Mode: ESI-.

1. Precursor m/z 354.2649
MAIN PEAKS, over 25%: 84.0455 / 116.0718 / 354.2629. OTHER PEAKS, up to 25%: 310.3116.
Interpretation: Best ion formula, uncertain: C20H36NO4-.
Annotated peaks: m/z 84.0455 C4H6NO- | m/z 116.0718 C5H10NO2- | m/z 354.2629 C20H36NO4- (precursor)

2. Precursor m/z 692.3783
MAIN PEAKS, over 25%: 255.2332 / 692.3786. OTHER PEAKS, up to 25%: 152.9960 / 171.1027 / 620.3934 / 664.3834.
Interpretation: A weak lead: PS 27:2;O2, C33H60NO12P, [M-H]-.
Annotated peaks: m/z 152.9960 C3H6O5P- | m/z 171.1027 C9H15O3- | m/z 255.2332 C16H31O2- | m/z 620.3934 C31H59NO9P- (loss of C2O3) | m/z 664.3834 C32H59NO11P- (loss of CO) | m/z 692.3786 C33H59NO12P- (precursor)

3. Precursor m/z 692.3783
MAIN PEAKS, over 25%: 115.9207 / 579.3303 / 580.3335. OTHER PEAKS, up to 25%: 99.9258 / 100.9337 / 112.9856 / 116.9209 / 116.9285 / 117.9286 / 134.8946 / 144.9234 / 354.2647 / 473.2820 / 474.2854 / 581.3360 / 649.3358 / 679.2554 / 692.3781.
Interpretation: Best ion formula, uncertain: C33H59NO12P-.
Annotated peaks: m/z 579.3303 C28H52O10P- | m/z 692.3781 C33H59NO12P- (precursor)
